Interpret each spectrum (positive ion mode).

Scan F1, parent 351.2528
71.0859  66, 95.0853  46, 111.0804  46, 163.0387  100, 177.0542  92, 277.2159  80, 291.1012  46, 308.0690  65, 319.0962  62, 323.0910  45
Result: Best ion formula, uncertain: C21H35O4+. Eluted at 3.9 min.

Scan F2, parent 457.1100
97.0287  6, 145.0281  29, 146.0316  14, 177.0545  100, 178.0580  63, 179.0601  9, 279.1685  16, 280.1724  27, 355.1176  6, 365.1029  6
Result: Best ion formula, uncertain: C21H22NaO10+. Eluted at 4.0 min.

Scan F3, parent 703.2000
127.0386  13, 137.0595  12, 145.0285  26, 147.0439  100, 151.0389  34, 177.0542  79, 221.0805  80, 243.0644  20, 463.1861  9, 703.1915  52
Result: Formula candidates: C29H39N2O16S+ (score 0.52, explains 89%). Low-mass fragments fit 127.0386 C6H7O3+. Eluted at 4.0 min.

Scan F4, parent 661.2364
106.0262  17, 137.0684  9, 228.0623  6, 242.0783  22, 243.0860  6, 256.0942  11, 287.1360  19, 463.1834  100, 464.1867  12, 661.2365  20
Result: Formula candidates: C33H38N2NaO11+ (score 0.11, explains 100%). Eluted at 4.0 min.

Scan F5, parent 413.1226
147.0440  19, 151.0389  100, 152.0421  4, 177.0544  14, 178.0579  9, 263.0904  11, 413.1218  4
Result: No confident match or formula. Eluted at 4.0 min.

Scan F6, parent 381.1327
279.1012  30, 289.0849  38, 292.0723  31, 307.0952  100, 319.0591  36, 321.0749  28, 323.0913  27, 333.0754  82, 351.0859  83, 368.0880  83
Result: Ion C22H21O6+, likely [M+H]+ of C22H20O6; structure open. Eluted at 4.1 min.
Candidates for C22H20O6 [M+H]+, with the chance of each: 0.22 4,5-Dimethoxycandidusin A, COc1cc2oc3c(OC)c(-c4ccc(O)cc4)cc(OC)c3c2cc1OC; 0.78 something else

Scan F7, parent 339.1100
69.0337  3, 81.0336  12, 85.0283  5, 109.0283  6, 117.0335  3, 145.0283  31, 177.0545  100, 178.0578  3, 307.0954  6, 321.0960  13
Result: Formula candidates: C20H16N2NaO2+ (score 0.11, explains 86%). Low-mass fragments fit 109.0283 C6H5O2+, 81.0336 C5H5O+. Eluted at 4.1 min.

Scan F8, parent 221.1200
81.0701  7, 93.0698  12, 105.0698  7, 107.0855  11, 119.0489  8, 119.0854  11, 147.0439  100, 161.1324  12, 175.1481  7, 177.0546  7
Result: Not annotated. Eluted at 4.1 min.

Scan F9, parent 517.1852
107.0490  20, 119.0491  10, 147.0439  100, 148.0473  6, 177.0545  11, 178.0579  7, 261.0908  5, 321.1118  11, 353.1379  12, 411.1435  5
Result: Best ion formula, uncertain: C30H29O8+. A better scan would help confirm this. Eluted at 4.2 min.

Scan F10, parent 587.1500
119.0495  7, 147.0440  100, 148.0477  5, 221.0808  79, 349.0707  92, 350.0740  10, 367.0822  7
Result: Formula candidates: C27H27N2O13+ (score 0.22, explains 86%). Eluted at 4.2 min.

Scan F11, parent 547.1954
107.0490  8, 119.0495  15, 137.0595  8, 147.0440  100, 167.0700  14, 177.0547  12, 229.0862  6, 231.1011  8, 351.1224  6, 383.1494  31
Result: Ion C31H31O9+, likely [M+H]+ of C31H30O9; structure open. Eluted at 4.2 min.

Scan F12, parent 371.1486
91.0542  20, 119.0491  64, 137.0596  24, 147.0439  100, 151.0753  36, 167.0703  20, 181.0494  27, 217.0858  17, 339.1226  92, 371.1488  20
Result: Best ion formula, uncertain: C21H23O6+. This spectrum alone may not be enough to confirm it. Eluted at 4.3 min.

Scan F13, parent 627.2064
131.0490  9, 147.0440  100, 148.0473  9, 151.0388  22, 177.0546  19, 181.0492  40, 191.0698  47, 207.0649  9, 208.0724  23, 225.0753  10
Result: Ion C32H35O13+, likely [M+H]+ of C32H34O13; structure open. Eluted at 4.3 min.

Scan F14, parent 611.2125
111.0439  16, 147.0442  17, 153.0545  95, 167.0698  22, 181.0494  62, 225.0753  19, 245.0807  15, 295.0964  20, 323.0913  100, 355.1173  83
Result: Ion C32H35O12+, likely [M+H]+ of C32H34O12; structure open. Eluted at 4.3 min.
Candidates for C32H34O12 [M+H]+, with the chance of each: 0.12 COc1cc(C(=O)C(CO)Oc2c(OC)cc(C3Oc4c(OC)cc(C=CC=O)cc4C3CO)cc2OC)cc(OC)c1O (in silico); 0.88 something else

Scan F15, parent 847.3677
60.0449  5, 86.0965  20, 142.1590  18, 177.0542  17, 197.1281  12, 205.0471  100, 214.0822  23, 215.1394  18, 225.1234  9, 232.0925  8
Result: [M+H]+ of C35H58N8O12S2; a weak lead is Gramillin A, CCCCCCCCC1NC(=O)C(CC(O)C(N)=O)NC(=O)C(CO)NC(=O)C(CC(C)C)NC(=O)C(N)CCC(=O)OC(=O)C2CSSCC(NC1=O)C(=O)N2 or something close to it. Eluted at 4.3 min.
Candidates for C35H58N8O12S2 [M+H]+, with the chance of each: 0.68 Gramillin A, CCCCCCCCC1NC(=O)C(CC(O)C(N)=O)NC(=O)C(CO)NC(=O)C(CC(C)C)NC(=O)C(N)CCC(=O)OC(=O)C2CSSCC(NC1=O)C(=O)N2; 0.32 something else

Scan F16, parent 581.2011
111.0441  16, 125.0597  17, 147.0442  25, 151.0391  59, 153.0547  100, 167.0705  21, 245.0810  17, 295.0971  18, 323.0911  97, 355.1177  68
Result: Best ion formula, uncertain: C31H33O11+. Eluted at 4.3 min.

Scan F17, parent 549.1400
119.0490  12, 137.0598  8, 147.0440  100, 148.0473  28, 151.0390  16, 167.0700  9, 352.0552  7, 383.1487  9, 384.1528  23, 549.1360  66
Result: Low-mass fragments fit 137.0598 C8H9O2+. Eluted at 4.3 min.

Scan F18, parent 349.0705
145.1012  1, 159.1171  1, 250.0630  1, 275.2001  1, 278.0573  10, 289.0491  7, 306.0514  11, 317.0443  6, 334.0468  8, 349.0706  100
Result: Best ion formula, uncertain: C20H13O6+. Eluted at 4.3 min.

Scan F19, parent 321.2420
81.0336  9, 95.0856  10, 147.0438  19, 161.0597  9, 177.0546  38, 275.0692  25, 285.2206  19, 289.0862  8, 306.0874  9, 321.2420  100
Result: The ion is C20H33O3+. Eluted at 4.4 min.
Candidates, with the chance of each: 0.08 11-Deoxy-PGE1, CCCCCC(O)C=CC1CCC(=O)C1CCCCCCC(=O)O as [M+H-H2O]+; 0.04 Virescenol A, C=CC1(C)CCC2C(=CCC3C2(C)CC(O)C(O)C3(C)CO)C1 as [M+H]+; 0.88 something else

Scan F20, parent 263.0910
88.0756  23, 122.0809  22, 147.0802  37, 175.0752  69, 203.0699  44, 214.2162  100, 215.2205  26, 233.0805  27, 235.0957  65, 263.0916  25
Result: Best ion formula, uncertain: C14H15O5+. Another ion of the same compound would help confirm this. Eluted at 4.4 min.

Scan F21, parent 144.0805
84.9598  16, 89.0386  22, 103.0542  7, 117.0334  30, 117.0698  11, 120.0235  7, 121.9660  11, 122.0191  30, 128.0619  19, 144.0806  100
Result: Best ion formula, uncertain: C10H10N+. Eluted at 4.4 min.

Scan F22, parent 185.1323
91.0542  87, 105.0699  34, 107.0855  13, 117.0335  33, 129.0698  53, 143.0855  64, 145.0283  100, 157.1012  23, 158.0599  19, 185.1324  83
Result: The ion is C14H17+. Eluted at 4.4 min.

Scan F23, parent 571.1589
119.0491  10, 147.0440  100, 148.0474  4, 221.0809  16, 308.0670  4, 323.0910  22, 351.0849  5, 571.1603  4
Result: Best ion formula, uncertain: C32H27O10+. Eluted at 4.5 min.

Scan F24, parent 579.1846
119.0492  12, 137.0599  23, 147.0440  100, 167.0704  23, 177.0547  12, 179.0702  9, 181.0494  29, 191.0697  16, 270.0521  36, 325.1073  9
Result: Formula candidates: C31H31O11+ (score 0.64, explains 100%). The first would be C31H30O11 as [M+H]+. Low-mass fragments fit 167.0704 C9H11O3+, 137.0599 C8H9O2+. Eluted at 4.5 min.

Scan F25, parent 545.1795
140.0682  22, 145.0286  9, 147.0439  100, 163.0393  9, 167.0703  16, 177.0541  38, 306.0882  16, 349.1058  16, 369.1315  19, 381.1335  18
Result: Best ion formula, uncertain: C31H29O9+. A better scan would help confirm this. Eluted at 4.5 min.

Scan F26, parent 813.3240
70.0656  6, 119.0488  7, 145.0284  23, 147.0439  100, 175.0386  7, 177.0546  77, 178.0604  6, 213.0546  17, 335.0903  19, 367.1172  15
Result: Best ion formula, uncertain: C44H49N2O13+. Another ion of the same compound would help confirm this. Eluted at 4.6 min.

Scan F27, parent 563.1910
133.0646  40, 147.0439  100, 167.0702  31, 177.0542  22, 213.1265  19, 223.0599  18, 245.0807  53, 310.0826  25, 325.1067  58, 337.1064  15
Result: Ion C31H31O10+, likely [M+H]+ of C31H30O10; structure open. Eluted at 4.6 min.
Candidates for C31H30O10 [M+H]+, with the chance of each: 0.10 COc1cc(C=C(C=O)Oc2c(OC)cc(C=CCOC(=O)C=Cc3ccc(O)cc3)cc2OC)cc(OC)c1O (in silico); 0.90 something else

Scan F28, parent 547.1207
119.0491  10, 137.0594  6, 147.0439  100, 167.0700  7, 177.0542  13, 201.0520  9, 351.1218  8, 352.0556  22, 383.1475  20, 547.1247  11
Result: Ion C27H24NaO11+, likely [M+Na]+ of C27H24O11; structure open. A better scan would help confirm this. Eluted at 4.6 min.

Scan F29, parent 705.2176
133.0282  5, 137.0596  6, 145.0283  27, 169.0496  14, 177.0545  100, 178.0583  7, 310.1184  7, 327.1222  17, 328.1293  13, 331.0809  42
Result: Formula candidates: C38H33N4O10+ (score 0.08, explains 100%). Low-mass fragments fit 169.0496 C8H9O4+. Eluted at 4.6 min.

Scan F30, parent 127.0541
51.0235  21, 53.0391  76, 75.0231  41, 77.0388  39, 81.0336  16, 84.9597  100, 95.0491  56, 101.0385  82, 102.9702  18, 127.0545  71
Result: Best ion formula, uncertain: C10H7+. Eluted at 4.6 min.

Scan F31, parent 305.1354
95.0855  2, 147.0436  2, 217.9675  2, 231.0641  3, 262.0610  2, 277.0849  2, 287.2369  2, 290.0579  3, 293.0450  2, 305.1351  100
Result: Best ion formula, uncertain: C15H22NaO5+. Another ion of the same compound would help confirm this. Eluted at 4.7 min.

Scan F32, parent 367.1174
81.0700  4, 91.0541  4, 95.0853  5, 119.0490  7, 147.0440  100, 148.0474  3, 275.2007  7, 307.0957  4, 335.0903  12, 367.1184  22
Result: Best ion formula, uncertain: C21H19O6+. Eluted at 4.7 min.

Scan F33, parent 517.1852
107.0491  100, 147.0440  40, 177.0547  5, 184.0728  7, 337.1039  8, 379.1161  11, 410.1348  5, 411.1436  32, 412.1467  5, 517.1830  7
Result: Best ion formula, uncertain: C30H29O8+. A better scan would help confirm this. Eluted at 4.7 min.

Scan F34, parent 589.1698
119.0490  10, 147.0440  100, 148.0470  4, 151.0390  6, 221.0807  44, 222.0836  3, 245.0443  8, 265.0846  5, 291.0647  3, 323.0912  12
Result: Best ion formula, uncertain: C32H29O11+. Eluted at 4.7 min.

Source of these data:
Source given for the study: C57BL/6N
Mass spectrometer: Q Exactive
Study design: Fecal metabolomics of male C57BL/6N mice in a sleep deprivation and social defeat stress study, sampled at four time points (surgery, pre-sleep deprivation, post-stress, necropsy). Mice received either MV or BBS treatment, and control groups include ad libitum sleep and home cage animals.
Run details: time: necropsy; latitude and longitude as deposited: 42.06 N, 87.67 W; material: rodent bedding; method: C18 reverse phase, positive mode, Q Exactive; extract: methanol-water (1:1)
Project: ONR Primary - Stool
